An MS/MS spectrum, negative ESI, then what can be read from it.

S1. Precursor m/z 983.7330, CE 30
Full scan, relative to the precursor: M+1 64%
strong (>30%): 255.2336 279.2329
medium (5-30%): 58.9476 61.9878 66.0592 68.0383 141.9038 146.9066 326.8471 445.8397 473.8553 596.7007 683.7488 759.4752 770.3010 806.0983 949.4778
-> [M-H]- of C56H105O11P; probably CCCCCC=CCC=CCCCCCCCC(=O)OC(COC(=O)CCCCCCCCCCCCCCC)COP(=O)(O)OCC(CO)OC(=O)CCCCCCCCCCCCCCC or a near isomer. (p = 0.71). Retention 1325 s.
Peaks: 255.2336 C16H31O2-; 279.2329 C18H31O2-
Possible structures for C56H105O11P [M-H]- (probability): CCCCCC=CCC=CCCCCCCCC(=O)OC(CO)COP(=O)(O)OCC(COC(=O)CCCCCCCCCCC)OC(=O)CCCCCCCCCCCCCCCCCCC, p=18%; CCCCCC=CCC=CCCCCCCCC(=O)OC(COC(=O)CCCCCCCCCCCCC)COP(=O)(O)OCC(CO)OC(=O)CCCCCCCCCCCCCCCCC, p=13%; CCCCCC=CCC=CCCCCCCCC(=O)OC(COC(=O)CCCCCCCCCCCCCCC)COP(=O)(O)OCC(CO)OC(=O)CCCCCCCCCCCCCCC, p=8%; CCCCCC=CCC=CCCCCCCCC(=O)OC(COC(=O)CCCCCCCCCCCCCCCCCCC)COP(=O)(O)OCC(CO)OC(=O)CCCCCCCCCCC, p=7%; CCCCCC=CCC=CCCCCCCCC(=O)OCC(COP(=O)(O)OCC(CO)OC(=O)CCCCCCCCCCCCCCC)OC(=O)CCCCCCCCCCCCCCC, p=4%; other, p=50%

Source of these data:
Instrument: Thermo Q Exactive Orbitrap
Method: negative mode
Run type: pooled QC
This injection: genotype: WT; chromatography: Reversed phase; Imtakt Cadenza CD-C18 (150 x 2.1mm, 3um); material: Heart
Project: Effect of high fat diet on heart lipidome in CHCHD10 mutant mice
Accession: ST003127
